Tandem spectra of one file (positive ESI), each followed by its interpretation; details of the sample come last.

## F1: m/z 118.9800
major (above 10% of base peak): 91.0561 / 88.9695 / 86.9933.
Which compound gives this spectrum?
Reads as inorganic or metal-containing ion. A better scan would help confirm this. It comes off at 13.1 min.

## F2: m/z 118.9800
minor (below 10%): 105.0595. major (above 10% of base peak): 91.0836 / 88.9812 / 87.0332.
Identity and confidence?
Reads as inorganic or metal-containing ion. A better scan would help confirm this. It comes off at 12.1 min.

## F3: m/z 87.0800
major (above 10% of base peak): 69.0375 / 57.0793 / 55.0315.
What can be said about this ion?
Tentative composition C5H11O+. A better scan would help confirm this. Much of the strong signal is not assigned to this ion. It comes off at 13.1 min.

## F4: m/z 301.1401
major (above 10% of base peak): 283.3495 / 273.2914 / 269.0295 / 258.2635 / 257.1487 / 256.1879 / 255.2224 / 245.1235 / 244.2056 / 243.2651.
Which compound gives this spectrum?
Tentative composition C16H22NaO4+. Another ion of the same compound would help confirm this. Much of the strong signal is not assigned to this ion. It comes off at 12.1 min.

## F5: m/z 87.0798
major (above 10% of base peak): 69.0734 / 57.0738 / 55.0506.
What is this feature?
Tentative composition C5H11O+. A better scan would help confirm this. Much of the strong signal is not assigned to this ion. It comes off at 13.4 min.

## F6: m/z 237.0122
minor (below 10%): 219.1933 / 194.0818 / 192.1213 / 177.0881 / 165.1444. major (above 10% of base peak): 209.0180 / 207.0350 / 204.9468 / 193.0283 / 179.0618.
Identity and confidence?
Reads as inorganic or metal-containing ion. A better scan would help confirm this. It comes off at 12.3 min.

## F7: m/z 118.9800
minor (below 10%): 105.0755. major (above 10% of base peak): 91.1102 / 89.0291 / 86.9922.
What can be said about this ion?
Reads as inorganic or metal-containing ion. A better scan would help confirm this. It comes off at 13.0 min.

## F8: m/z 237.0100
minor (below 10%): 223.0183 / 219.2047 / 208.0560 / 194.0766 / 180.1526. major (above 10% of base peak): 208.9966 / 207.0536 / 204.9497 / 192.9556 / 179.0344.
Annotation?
Reads as inorganic or metal-containing ion. A better scan would help confirm this. It comes off at 12.1 min.

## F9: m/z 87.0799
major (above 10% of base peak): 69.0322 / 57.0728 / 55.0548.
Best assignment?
Likely formula C5H10O ([M+H]+, ion C5H11O+). It comes off at 12.4 min.
Chance of each structure for C5H10O [M+H]+: PRENOL, CC(C)=CCO: 0.26 | 2-Pentanone, CCCC(C)=O: 0.08 | 2-methylbutanal, CCC(C)C=O: 0.05 | not listed: 0.61
Assigned peaks: 55.0548 C4H7+ loss of CH4O

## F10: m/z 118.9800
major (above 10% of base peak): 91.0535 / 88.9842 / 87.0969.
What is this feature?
Reads as inorganic or metal-containing ion. A better scan would help confirm this. It comes off at 13.1 min.

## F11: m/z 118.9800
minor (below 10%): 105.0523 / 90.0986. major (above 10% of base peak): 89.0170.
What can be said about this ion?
Reads as inorganic or metal-containing ion. A better scan would help confirm this. It comes off at 12.1 min.

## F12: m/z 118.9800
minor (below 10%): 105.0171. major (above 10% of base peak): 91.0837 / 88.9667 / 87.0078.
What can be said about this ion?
Reads as inorganic or metal-containing ion. A better scan would help confirm this. It comes off at 13.0 min.

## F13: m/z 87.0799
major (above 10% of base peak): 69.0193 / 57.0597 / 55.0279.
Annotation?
Tentative composition C5H11O+. A better scan would help confirm this. Much of the strong signal is not assigned to this ion. It comes off at 13.3 min.

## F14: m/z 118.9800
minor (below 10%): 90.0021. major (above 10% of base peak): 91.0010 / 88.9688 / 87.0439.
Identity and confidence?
Reads as inorganic or metal-containing ion. A better scan would help confirm this. It comes off at 12.9 min.

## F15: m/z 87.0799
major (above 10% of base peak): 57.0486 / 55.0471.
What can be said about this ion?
Tentative composition C5H11O+. A better scan would help confirm this. Much of the strong signal is not assigned to this ion. It comes off at 13.3 min.

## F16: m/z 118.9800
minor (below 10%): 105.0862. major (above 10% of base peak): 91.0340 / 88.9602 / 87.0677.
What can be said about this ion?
Reads as inorganic or metal-containing ion. A better scan would help confirm this. It comes off at 13.1 min.

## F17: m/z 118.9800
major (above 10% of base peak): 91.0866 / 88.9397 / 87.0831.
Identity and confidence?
Reads as inorganic or metal-containing ion. A better scan would help confirm this. It comes off at 12.9 min.

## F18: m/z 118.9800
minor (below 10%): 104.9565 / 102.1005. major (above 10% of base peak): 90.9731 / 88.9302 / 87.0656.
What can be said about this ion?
Reads as inorganic or metal-containing ion. A better scan would help confirm this. It comes off at 12.4 min.

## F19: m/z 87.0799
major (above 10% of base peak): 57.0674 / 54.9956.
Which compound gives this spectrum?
Tentative composition C5H11O+. A better scan would help confirm this. Much of the strong signal is not assigned to this ion. It comes off at 12.1 min.

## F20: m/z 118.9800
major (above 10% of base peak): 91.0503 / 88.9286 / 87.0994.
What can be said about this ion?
Reads as inorganic or metal-containing ion. It comes off at 12.9 min.

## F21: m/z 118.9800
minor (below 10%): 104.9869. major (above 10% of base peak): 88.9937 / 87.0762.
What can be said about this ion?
Reads as inorganic or metal-containing ion. A better scan would help confirm this. It comes off at 12.3 min.

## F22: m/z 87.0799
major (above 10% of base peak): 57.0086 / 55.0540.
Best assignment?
Likely formula C5H10O ([M+H]+, ion C5H11O+). It comes off at 13.3 min.
Chance of each structure for C5H10O [M+H]+: 2-methylbutanal, CCC(C)C=O: 0.25 | Methyl isopropyl ketone, CC(=O)C(C)C: 0.04 | 2-Pentanone, CCCC(C)=O: 0.04 | not listed: 0.67
Assigned peaks: 55.0540 C4H7+ loss of CH4O

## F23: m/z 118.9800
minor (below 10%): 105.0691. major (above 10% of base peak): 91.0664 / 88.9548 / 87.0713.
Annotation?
Reads as inorganic or metal-containing ion. A better scan would help confirm this. It comes off at 13.0 min.

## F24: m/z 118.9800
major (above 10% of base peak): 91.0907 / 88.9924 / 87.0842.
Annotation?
Reads as inorganic or metal-containing ion. A better scan would help confirm this. It comes off at 12.6 min.

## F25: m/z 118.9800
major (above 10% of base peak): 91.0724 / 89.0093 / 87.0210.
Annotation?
Reads as inorganic or metal-containing ion. A better scan would help confirm this. It comes off at 13.2 min.

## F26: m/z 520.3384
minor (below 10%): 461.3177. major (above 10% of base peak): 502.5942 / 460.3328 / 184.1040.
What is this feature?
Tentative composition C26H51NO7P+. A better scan would help confirm this. Much of the strong signal is not assigned to this ion. It comes off at 12.3 min.

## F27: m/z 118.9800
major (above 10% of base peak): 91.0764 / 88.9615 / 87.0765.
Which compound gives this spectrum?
Reads as inorganic or metal-containing ion. A better scan would help confirm this. It comes off at 13.0 min.

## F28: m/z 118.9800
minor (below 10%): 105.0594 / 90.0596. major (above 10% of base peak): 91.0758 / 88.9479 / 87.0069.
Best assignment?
Reads as inorganic or metal-containing ion. A better scan would help confirm this. It comes off at 12.2 min.

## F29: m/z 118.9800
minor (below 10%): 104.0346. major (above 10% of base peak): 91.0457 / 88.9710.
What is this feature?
Reads as inorganic or metal-containing ion. A better scan would help confirm this. It comes off at 13.2 min.

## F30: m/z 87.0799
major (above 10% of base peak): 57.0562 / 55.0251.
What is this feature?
Tentative composition C5H11O+. A better scan would help confirm this. Much of the strong signal is not assigned to this ion. It comes off at 12.2 min.

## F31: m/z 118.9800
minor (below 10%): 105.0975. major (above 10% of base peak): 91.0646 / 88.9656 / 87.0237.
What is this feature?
Reads as inorganic or metal-containing ion. A better scan would help confirm this. It comes off at 12.1 min.

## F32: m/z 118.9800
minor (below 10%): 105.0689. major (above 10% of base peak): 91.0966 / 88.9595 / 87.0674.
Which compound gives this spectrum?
Reads as inorganic or metal-containing ion. A better scan would help confirm this. It comes off at 12.9 min.

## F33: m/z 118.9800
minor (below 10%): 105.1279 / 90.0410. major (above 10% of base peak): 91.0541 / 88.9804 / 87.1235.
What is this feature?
Reads as inorganic or metal-containing ion. A better scan would help confirm this. It comes off at 12.7 min.

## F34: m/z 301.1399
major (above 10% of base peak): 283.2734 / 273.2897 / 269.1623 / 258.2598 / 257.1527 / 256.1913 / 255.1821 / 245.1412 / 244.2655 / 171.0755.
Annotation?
Tentative composition C16H22NaO4+. Another ion of the same compound would help confirm this. Much of the strong signal is not assigned to this ion. It comes off at 12.0 min.

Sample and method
Species: Homo sapiens
Acquired on: LTQ Orbitrap Velos (Thermo Scientific)
Material: maternal plasma
Project: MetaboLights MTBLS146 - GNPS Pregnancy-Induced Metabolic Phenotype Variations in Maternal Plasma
Tags: Homo sapiens
Repository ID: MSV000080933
